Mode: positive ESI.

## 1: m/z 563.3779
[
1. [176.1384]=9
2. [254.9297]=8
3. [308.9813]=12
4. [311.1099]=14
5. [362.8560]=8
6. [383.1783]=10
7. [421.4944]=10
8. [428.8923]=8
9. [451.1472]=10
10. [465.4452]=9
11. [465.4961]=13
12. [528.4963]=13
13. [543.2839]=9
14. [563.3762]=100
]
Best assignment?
Best ion formula, uncertain: C27H56NaO10+. Another ion of the same compound would help confirm this. Observed at 323 s.

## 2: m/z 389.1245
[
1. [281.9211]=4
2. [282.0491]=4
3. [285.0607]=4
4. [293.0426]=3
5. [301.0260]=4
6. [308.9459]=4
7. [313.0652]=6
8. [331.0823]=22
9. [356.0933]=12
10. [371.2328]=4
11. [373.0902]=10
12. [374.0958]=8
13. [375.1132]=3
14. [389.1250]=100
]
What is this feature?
Likely Artemetin, COc1ccc(-c2oc3cc(OC)c(OC)c(O)c3c(=O)c2OC)cc1OC or a close isomer (C20H20O8, [M+H]+). Likely class: Flavonoids. Estimated probability 0.89. Observed at 324 s.
Structure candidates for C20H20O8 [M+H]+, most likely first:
  Artemetin, COc1ccc(-c2oc3cc(OC)c(OC)c(O)c3c(=O)c2OC)cc1OC 0.33
  other 0.67
Fragment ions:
  m/z 389.1250 C20H21O8+ precursor
  m/z 373.0902 C19H17O8+ loss of CH4
  m/z 331.0823 C17H15O7+ loss of C3H6O
  m/z 293.0426 C17H9O5+ loss of C3H12O3
  m/z 285.0607 C12H13O8+

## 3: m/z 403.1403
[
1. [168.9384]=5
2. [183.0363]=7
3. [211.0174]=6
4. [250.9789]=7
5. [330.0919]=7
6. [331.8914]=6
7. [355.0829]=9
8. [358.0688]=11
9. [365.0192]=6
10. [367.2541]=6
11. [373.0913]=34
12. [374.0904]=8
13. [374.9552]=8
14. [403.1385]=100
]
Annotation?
Tentatively Nobiletin, COc1ccc(-c2cc(=O)c3c(OC)c(OC)c(OC)c(OC)c3o2)cc1OC or a related isomer (C21H22O8, [M+H]+). Observed at 324 s.

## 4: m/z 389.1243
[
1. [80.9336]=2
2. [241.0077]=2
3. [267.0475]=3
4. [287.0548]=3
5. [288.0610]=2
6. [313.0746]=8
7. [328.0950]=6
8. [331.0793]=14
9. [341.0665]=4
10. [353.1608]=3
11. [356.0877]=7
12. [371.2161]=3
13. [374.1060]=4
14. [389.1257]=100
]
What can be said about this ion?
Likely Artemetin, COc1ccc(-c2oc3cc(OC)c(OC)c(O)c3c(=O)c2OC)cc1OC or a close isomer (C20H20O8, [M+H]+). Observed at 325 s.

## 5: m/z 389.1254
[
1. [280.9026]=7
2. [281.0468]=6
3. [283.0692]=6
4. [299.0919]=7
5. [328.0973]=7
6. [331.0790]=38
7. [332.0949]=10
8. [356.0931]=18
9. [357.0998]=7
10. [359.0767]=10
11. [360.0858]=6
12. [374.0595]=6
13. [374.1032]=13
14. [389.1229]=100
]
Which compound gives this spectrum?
Best ion formula, uncertain: C20H21O8+. Observed at 327 s.

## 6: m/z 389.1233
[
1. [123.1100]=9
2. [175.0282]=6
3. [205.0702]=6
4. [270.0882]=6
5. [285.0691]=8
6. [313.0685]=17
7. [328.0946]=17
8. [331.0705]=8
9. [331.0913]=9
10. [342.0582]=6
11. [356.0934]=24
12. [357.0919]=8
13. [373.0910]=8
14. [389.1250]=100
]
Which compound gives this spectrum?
Best ion formula, uncertain: C20H21O8+. Observed at 328 s.

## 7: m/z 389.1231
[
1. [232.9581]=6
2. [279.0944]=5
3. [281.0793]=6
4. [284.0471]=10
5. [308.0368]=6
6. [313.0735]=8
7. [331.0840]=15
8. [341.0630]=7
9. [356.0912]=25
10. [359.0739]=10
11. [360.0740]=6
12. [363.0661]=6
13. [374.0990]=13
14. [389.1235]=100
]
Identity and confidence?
Likely formula C20H20O8 ([M+H]+, ion C20H21O8+). Observed at 328 s.

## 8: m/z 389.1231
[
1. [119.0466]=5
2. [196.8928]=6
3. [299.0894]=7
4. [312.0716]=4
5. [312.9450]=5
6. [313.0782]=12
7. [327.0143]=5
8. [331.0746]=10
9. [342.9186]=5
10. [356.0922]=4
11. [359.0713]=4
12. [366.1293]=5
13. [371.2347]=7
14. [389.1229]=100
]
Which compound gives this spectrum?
Best ion formula, uncertain: C20H21O8+. This scan alone may not settle the call. Observed at 329 s.

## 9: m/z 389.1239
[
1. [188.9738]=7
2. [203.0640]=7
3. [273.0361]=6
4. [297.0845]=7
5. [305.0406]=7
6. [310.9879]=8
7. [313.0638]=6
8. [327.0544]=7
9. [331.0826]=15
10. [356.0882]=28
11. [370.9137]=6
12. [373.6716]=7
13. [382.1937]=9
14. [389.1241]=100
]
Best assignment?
Tentatively Artemetin, COc1ccc(-c2oc3cc(OC)c(OC)c(O)c3c(=O)c2OC)cc1OC or a related isomer (C20H20O8, [M+H]+). Observed at 329 s.

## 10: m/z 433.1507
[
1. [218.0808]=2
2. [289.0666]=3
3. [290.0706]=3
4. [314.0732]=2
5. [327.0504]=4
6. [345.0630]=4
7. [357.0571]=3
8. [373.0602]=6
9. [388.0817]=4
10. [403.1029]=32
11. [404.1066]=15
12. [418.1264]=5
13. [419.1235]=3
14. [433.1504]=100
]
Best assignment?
Best ion formula, uncertain: C22H25O9+. Likely class: Flavonoids. Estimated probability 0.86. Observed at 331 s.
Fragment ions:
  m/z 433.1504 C22H25O9+ precursor
  m/z 403.1029 C20H19O9+ loss of C2H6

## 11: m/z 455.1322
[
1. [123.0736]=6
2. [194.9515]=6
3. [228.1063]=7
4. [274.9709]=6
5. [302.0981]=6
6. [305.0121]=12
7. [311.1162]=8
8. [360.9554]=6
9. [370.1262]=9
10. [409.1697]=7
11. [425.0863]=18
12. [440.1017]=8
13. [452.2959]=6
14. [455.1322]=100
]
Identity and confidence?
Best ion formula, uncertain: C22H24NaO9+. This scan alone may not settle the call. Observed at 331 s.

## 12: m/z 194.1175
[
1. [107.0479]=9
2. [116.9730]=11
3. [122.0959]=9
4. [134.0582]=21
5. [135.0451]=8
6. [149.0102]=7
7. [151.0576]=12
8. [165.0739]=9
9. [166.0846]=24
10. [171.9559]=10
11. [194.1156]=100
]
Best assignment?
Likely formula C11H15NO2 ([M+H]+, ion C11H16NO2+). Estimated probability 0.90. Observed at 333 s.
Structure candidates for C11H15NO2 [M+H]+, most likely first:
  Ethyl 4-(dimethylamino)benzoate, CCOC(=O)c1ccc(N(C)C)cc1 0.14
  other 0.86
Fragment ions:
  m/z 194.1156 C11H16NO2+ precursor
  m/z 166.0846 C9H12NO2+ loss of C2H4
  m/z 135.0451 C8H7O2+ loss of C3H9N
  m/z 134.0582 C8H8NO+ loss of C3H8O
  m/z 122.0959 C8H12N+ loss of C3H4O2
  m/z 107.0479 C7H7O+ loss of C4H9NO

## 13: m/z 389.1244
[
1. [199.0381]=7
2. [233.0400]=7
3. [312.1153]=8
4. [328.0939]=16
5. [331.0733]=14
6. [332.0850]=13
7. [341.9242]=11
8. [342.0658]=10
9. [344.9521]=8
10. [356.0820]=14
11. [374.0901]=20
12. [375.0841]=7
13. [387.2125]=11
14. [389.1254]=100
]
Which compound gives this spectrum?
Best ion formula, uncertain: C20H21O8+. This scan alone may not settle the call. Observed at 333 s.

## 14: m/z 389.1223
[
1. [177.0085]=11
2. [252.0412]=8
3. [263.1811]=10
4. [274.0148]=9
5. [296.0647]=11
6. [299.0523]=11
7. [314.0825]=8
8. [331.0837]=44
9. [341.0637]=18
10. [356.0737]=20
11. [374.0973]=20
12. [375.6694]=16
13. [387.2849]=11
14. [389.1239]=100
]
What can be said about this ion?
The ion is C20H21O8+. This scan alone may not settle the call. Observed at 334 s.

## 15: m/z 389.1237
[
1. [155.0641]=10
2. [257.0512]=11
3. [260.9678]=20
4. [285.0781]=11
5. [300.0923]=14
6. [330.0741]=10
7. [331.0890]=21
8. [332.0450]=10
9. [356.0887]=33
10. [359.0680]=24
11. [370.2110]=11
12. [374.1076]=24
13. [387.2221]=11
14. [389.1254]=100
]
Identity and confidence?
Best ion formula, uncertain: C20H21O8+. This scan alone may not settle the call. Observed at 335 s.

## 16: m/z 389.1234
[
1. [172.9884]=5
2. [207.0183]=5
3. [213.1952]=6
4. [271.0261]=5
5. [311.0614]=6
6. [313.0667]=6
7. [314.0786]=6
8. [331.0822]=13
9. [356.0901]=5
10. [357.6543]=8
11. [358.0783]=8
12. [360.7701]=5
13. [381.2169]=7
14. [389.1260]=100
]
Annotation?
Losses from the precursor: CH5N to 358.0783. No formula scored well. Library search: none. Observed at 335 s.

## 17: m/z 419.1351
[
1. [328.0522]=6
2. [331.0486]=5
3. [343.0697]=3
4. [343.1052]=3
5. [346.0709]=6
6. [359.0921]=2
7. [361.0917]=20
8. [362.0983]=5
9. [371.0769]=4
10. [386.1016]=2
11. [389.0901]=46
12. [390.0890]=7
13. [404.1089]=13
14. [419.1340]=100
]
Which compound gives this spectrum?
The ion is C21H23O9+. This scan alone may not settle the call. Observed at 343 s.

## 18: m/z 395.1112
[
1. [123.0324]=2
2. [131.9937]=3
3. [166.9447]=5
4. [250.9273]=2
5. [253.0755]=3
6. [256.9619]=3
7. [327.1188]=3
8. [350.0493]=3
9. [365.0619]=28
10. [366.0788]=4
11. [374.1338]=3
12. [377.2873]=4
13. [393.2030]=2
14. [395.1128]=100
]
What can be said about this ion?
Best ion formula, uncertain: C20H20NaO7+. Estimated probability 0.59. Observed at 344 s.
Fragment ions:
  m/z 395.1128 C20H20NaO7+ precursor
  m/z 365.0619 C18H14NaO7+ loss of C2H6

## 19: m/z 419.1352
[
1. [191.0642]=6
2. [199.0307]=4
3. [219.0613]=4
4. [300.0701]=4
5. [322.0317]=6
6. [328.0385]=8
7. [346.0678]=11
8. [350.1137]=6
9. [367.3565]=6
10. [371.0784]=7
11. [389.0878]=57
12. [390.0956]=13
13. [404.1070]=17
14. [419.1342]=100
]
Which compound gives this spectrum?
Likely formula C21H22O9 ([M+H]+, ion C21H23O9+). Likely class: Flavonoids. Estimated probability 0.83. Observed at 344 s.
Fragment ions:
  m/z 419.1342 C21H23O9+ precursor
  m/z 389.0878 C19H17O9+ loss of C2H6

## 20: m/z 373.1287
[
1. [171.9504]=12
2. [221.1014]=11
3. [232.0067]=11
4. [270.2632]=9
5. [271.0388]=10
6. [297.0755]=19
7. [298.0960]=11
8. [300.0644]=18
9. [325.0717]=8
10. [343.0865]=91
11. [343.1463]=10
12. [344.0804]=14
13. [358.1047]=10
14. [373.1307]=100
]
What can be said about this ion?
Likely formula C20H20O7 ([M+H]+, ion C20H21O7+). Some main peaks are unassigned, so the spectrum may be mixed. Observed at 346 s.

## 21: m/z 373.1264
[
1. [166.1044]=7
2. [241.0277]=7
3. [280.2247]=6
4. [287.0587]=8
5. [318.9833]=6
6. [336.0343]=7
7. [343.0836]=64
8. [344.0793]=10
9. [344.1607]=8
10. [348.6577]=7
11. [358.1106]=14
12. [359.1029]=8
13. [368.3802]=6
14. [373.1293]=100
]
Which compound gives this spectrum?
Best ion formula, uncertain: C20H21O7+. Observed at 346 s.

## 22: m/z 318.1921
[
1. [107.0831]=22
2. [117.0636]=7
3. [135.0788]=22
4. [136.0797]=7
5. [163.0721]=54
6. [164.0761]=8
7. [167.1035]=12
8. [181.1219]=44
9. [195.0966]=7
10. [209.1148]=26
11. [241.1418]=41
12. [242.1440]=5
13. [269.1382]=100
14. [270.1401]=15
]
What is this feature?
Likely formula C15H24O6 ([M+NH4]+, ion C15H28NO6+). This scan alone may not settle the call. Estimated probability 0.92. Observed at 349 s.
Fragment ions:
  m/z 269.1382 C14H21O5+ loss of CH7NO
  m/z 241.1418 C13H21O4+ loss of C2H7NO2
  m/z 209.1148 C12H17O3+
  m/z 181.1219 C11H17O2+
  m/z 135.0788 C9H11O+

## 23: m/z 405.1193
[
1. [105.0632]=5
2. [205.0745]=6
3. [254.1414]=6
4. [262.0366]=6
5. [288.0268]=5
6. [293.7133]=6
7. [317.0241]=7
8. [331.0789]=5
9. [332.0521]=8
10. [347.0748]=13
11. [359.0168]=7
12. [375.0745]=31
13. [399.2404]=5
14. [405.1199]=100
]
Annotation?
The ion is C20H21O9+. This scan alone may not settle the call. Observed at 358 s.

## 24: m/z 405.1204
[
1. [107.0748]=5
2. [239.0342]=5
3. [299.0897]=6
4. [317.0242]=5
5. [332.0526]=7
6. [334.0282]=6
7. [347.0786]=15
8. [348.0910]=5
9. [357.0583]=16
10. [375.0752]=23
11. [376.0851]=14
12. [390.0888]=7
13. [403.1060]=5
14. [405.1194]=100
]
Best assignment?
The ion is C20H21O9+. This scan alone may not settle the call. Observed at 359 s.

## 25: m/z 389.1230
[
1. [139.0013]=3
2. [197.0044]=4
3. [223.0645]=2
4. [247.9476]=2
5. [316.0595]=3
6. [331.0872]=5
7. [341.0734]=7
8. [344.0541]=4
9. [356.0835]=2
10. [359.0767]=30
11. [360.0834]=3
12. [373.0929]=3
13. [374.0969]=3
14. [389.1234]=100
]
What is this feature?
Likely formula C20H20O8 ([M+H]+, ion C20H21O8+). Likely class: Flavonoids. Estimated probability 0.83. Observed at 361 s.
Fragment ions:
  m/z 389.1234 C20H21O8+ precursor
  m/z 373.0929 C19H17O8+ loss of CH4
  m/z 359.0767 C18H15O8+ loss of C2H6

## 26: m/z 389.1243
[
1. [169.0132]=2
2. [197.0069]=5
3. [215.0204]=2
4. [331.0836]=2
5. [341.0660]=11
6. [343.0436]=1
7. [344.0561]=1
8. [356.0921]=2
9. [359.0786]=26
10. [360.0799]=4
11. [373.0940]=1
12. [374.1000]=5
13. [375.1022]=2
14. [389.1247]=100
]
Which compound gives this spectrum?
The ion is C20H21O8+. Observed at 362 s.

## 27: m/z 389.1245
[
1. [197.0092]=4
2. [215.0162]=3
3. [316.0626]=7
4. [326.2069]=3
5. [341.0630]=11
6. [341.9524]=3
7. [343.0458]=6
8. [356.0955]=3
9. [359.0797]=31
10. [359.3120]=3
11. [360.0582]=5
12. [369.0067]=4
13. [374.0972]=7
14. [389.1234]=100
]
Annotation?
Likely formula C20H20O8 ([M+H]+, ion C20H21O8+). Observed at 366 s.

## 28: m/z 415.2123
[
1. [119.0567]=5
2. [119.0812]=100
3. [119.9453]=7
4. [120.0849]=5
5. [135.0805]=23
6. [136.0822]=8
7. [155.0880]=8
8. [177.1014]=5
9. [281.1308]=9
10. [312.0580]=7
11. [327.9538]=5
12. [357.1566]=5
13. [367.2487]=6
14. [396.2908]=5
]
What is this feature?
Likely formula C24H30O6 ([M+H]+, ion C24H31O6+). Some main peaks are unassigned, so the spectrum may be mixed. Observed at 370 s.

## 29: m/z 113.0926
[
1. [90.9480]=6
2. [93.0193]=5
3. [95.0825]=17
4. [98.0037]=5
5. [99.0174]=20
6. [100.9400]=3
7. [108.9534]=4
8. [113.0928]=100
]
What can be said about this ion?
Losses from the precursor: H2O to 95.0825. No formula scored well. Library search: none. Observed at 373 s.

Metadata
Species: Citrus sinensis
MS platform: maXis 4G
Run details: extract: ethanol (100%); material: leaf
Dataset: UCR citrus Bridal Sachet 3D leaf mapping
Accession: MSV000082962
